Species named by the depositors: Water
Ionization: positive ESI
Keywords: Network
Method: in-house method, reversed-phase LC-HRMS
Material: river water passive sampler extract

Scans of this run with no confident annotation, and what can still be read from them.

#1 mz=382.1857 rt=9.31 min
• 59.0613   15
• 85.0654   98 C5H9O+
• 86.0687   7
• 87.0446   23 C4H7O2+
• 89.0603   10 C4H9O2+
• 95.0862   6 C7H11+
• 99.0809   48 C6H11O+
• 100.1125   100
• 101.0601   8 C5H9O2+
• 113.0964   99 C7H13O+
• 114.0998   5
• 115.0757   20 C6H11O2+
• 149.0232   5 C8H5O3+
• 197.1536   16 C12H21O2+
Assignment: Best ion formula, uncertain: C19H28NO7+.

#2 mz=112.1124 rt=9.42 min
• 58.0660   100 C3H8N+
• 112.1123   36 C7H14N+ precursor
Assignment: Best ion formula, uncertain: C7H14N+. This spectrum alone may not be enough to confirm it.
Candidates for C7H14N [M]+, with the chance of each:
- 1,1-dimethyl-3,6-dihydro-2H-pyridin-1-ium, C[N+]1(C)CC=CCC1: 0.22
- none of these: 0.78

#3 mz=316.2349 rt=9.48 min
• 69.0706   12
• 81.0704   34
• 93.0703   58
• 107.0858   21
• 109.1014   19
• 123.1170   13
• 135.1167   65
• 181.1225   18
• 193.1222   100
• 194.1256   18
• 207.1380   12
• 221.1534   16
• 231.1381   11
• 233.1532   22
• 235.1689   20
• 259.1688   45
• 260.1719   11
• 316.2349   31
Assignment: Ion C21H31O2+, likely [M+H]+ of C21H30O2; structure open. What was isolated is the M+1 isotope of that ion.

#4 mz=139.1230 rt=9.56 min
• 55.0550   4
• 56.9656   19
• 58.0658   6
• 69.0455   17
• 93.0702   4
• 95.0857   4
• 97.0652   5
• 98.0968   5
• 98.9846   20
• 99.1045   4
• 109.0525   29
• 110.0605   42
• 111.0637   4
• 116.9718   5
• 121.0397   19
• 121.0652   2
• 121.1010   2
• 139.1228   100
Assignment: Best ion formula, uncertain: C8H15N2+. This spectrum alone may not be enough to confirm it.

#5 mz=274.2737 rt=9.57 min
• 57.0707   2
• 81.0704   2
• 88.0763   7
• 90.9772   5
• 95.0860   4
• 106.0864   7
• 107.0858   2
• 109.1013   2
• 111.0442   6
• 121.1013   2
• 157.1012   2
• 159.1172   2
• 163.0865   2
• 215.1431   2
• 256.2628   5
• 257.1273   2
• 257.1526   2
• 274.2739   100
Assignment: Composition C16H36NO2+; not identified further.

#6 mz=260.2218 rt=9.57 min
• 69.0341   6 C4H5O+
• 70.0659   8 C4H8N+
• 88.0762   69 C4H10NO+
• 106.0865   100 C4H12NO2+ from *N(CCO)CCO
• 145.1013   4
• 199.1684   18 C12H23O2+
Assignment: [M+H]+ of C14H29NO3, probably N,N-bis(2-hydroxyethyl)decanamide, CCCCCCCCCC(=O)N(CCO)CCO. Likely class: Fatty Acyls.
Candidates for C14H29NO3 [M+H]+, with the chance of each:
- N,N-bis(2-hydroxyethyl)decanamide, CCCCCCCCCC(=O)N(CCO)CCO: 0.75
- none of these: 0.25

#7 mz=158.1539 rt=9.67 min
• 57.0708   6 C4H9+
• 58.0658   1 C3H8N+
• 74.0607   1 C3H8NO+
• 84.0814   1 C5H10N+
• 95.0498   4
• 95.0858   3 C7H11+
• 100.1124   1 C6H14N+
• 102.0917   23 C5H12NO+
• 103.0947   1
• 126.1278   9 C8H16N+
• 140.1432   7 C9H18N+
• 141.0003   3
• 141.1516   5
• 158.1539   100 C9H20NO+ precursor
Assignment: Ion C9H20NO+, likely [M+H]+ of C9H19NO; structure open.

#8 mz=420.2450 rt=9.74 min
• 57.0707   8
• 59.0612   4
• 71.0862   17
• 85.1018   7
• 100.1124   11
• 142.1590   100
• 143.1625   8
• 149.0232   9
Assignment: Low-mass fragments fit 142.1590 C9H20N+, 100.1124 C6H14N+. Formula candidates: C28H35ClN+ (score 0.13, explains 40%). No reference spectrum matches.
